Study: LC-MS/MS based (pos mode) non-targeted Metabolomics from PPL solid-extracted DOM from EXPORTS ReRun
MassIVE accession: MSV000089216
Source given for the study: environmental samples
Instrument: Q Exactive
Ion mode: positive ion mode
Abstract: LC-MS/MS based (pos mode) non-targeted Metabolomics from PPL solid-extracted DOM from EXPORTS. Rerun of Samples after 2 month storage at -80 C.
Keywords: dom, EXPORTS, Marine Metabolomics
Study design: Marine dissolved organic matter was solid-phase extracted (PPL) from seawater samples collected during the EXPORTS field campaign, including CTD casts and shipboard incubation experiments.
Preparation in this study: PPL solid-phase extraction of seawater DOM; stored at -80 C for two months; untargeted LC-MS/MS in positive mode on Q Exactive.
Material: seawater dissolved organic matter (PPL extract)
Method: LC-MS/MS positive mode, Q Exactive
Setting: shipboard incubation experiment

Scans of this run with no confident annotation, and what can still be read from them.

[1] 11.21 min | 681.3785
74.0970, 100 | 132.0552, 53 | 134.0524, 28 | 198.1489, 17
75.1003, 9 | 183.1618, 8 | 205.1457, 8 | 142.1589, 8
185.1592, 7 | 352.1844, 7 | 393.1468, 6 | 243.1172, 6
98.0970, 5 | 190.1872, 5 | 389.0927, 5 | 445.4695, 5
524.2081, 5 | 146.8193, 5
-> Fragments with one fitting formula: 142.1589 C9H20N+, 98.0970 C6H12N+, 74.0970 C4H12N+. No formula scored well. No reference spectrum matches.

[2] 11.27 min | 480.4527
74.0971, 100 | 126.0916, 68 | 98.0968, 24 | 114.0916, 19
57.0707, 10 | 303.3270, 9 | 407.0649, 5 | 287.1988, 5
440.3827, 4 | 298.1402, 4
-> Fragments with one fitting formula: 126.0916 C7H12NO+, 114.0916 C6H12NO+, 98.0968 C6H12N+. No formula scored well. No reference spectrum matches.

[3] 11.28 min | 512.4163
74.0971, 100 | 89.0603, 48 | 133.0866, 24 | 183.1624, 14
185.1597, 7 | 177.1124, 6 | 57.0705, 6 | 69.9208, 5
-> Best ion formula, uncertain: C26H58NO8+. Likely class: Organooxygen compounds.
Fragment ions: 177.1124 C8H17O4+ | 133.0866 C6H13O3+ | 89.0603 C4H9O2+ | 57.0705 C4H9+

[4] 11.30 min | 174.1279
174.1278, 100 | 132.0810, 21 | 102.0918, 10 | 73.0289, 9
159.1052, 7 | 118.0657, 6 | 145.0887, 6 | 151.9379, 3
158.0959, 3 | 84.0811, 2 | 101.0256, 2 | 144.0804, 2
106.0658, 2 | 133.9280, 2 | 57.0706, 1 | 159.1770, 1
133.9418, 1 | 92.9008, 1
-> Likely 2,2,4-Trimethyl-1,2-dihydroquinoline, CC1=CC(C)(C)Nc2ccccc21 (C12H15N, [M+H]+). Likely class: Quinolines and derivatives.
Ranked candidates for C12H15N [M+H]+: 2,2,4-Trimethyl-1,2-dihydroquinoline, CC1=CC(C)(C)Nc2ccccc21 0.75 | not listed 0.25
Fragment ions: 174.1278 precursor | 159.1052 C11H13N+• | 158.0959 C11H12N+ | 145.0887 C10H11N+• | 144.0804 C10H10N+ | 132.0810 C9H10N+ | 118.0657 C8H8N+ | 106.0658 C7H8N+ | 84.0811 C5H10N+ | 57.0706 C4H9+

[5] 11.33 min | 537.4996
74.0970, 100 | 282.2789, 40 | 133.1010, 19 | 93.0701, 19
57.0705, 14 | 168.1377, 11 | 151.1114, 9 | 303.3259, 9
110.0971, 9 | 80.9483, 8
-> Fragments with one fitting formula: 110.0971 C7H12N+, 93.0701 C7H9+, 74.0970 C4H12N+. No formula scored well. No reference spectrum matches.

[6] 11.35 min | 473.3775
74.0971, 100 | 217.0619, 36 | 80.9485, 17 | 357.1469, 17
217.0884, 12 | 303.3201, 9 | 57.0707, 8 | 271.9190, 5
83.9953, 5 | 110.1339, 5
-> Fragments with one fitting formula: 74.0971 C4H12N+. Ranked ion formulas (unconfirmed): C26H53N2O3S+ 0.14. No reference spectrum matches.

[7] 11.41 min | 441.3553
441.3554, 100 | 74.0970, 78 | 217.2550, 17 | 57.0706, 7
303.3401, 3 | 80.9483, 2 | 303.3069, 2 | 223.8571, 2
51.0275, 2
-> The ion is C24H50NaO5+. Another ion of the same compound would help confirm this.

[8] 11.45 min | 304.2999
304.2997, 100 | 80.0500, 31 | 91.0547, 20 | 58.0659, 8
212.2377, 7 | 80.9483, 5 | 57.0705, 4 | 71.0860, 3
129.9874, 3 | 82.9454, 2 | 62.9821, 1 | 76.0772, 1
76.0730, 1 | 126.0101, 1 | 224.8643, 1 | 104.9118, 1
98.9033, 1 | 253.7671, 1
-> Likely Benzododecinium, CCCCCCCCCCCC[N+](C)(C)Cc1ccccc1 or a close isomer (C21H38N, [M]+).
Ranked candidates for C21H38N [M]+: Benzododecinium, CCCCCCCCCCCC[N+](C)(C)Cc1ccccc1 0.70 | Cetylpyridinium, CCCCCCCCCCCCCCCC[n+]1ccccc1 0.06 | not listed 0.24
Fragment ions: 304.2997 precursor | 212.2377 C14H30N+ | 91.0547 C7H7+ | 80.0500 C5H6N+ | 71.0860 C5H11+ | 58.0659 C3H8N+ | 57.0705 C4H9+

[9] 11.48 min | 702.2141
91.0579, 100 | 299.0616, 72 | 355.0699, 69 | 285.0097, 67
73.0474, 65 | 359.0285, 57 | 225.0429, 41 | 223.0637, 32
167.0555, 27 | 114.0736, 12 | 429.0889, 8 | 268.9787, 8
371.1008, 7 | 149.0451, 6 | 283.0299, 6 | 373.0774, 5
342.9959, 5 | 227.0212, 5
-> Reads as siloxane background ion.

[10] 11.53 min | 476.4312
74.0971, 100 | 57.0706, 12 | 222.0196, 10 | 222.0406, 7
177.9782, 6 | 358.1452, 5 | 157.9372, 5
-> Best ion formula, uncertain: C27H58NO5+. This scan alone may not settle the call.
Fragment ions: 57.0706 C4H9+

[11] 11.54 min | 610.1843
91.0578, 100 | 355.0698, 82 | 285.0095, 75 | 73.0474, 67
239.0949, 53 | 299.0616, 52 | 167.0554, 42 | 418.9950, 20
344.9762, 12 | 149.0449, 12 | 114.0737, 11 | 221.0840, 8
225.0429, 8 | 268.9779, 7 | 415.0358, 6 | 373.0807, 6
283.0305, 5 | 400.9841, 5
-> Reads as siloxane background ion.

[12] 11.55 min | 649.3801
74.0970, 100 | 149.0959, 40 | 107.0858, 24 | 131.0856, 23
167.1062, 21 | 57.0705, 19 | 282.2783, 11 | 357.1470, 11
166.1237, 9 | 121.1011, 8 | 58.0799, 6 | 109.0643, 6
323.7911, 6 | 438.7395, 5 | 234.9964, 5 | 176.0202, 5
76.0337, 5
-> Fragments with one fitting formula: 131.0856 C10H11+, 121.1011 C9H13+, 107.0858 C8H11+, 74.0970 C4H12N+. No formula scored well. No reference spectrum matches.

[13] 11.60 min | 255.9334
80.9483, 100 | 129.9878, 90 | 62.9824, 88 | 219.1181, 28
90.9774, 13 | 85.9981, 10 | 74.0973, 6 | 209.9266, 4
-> Reads as inorganic or metal-containing ion.

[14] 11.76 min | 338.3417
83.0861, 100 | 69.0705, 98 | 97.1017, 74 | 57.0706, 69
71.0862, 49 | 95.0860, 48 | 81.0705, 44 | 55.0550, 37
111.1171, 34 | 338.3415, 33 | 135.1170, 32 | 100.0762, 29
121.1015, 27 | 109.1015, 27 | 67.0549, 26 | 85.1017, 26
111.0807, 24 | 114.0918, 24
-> Likely formula C22H43NO ([M+H]+, ion C22H44NO+). Likely class: Fatty Acyls.
Fragment ions: 338.3415 precursor | 135.1170 C10H15+ | 121.1015 C9H13+ | 114.0918 C6H12NO+ | 111.1171 C8H15+ | 111.0807 C7H11O+ | 109.1015 C8H13+ | 100.0762 C5H10NO+ | 97.1017 C7H13+ | 95.0860 C7H11+ | 85.1017 C6H13+ | 83.0861 C6H11+ | 81.0705 C6H9+ | 71.0862 C5H11+ | 69.0705 C5H9+ | 67.0549 C5H7+ | 57.0706 C4H9+ | 55.0550 C4H7+

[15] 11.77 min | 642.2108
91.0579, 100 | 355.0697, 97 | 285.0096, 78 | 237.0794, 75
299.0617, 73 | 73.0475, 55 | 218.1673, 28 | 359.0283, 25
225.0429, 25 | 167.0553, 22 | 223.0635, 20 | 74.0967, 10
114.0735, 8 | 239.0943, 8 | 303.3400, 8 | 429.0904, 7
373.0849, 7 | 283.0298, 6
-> Reads as siloxane background ion.

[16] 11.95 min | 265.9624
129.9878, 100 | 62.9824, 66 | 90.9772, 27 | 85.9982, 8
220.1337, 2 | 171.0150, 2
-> Reads as inorganic or metal-containing ion.

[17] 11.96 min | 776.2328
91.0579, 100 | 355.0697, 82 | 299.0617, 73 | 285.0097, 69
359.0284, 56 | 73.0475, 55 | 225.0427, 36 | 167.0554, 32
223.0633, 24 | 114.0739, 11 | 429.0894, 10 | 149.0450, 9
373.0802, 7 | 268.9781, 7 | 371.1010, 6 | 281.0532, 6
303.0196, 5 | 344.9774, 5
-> Reads as siloxane background ion.

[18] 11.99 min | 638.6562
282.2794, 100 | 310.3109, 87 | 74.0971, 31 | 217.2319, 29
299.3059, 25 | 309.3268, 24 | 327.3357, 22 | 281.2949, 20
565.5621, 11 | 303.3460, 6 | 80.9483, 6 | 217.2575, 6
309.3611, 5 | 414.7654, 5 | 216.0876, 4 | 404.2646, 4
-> Fragments with one fitting formula: 74.0971 C4H12N+. Ranked ion formulas (unconfirmed): C40H84N3O2+ 0.47. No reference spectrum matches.

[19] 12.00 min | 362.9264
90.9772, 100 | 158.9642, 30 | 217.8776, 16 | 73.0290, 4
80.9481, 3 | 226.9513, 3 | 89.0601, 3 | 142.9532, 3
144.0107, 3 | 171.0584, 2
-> Likely salt cluster ion: C5H5O10Na6+.

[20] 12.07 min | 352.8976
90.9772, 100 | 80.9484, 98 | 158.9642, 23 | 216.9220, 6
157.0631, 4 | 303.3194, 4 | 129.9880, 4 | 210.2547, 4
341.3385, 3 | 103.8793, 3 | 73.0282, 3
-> Reads as inorganic or metal-containing ion.

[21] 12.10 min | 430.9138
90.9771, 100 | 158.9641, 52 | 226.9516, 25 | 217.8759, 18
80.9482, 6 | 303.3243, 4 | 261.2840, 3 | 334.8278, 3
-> Likely salt cluster ion: C6H6O12Na7+.

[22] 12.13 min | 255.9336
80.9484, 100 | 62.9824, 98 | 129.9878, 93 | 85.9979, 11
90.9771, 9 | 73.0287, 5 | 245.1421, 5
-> Reads as inorganic or metal-containing ion.

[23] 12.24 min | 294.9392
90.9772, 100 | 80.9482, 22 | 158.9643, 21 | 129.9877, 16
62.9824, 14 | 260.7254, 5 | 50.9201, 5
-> Reads as inorganic or metal-containing ion.

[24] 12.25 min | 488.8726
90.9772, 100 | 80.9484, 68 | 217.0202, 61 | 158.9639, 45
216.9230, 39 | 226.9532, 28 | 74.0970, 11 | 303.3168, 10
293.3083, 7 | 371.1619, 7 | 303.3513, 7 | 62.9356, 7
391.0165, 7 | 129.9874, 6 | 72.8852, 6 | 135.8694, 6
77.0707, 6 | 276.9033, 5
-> Reads as inorganic or metal-containing ion.

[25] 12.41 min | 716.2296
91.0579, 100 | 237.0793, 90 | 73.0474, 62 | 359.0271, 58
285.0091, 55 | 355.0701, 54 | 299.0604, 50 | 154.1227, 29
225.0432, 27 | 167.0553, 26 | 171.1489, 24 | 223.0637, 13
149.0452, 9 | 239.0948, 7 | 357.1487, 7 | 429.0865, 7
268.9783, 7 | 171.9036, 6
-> Reads as siloxane background ion.
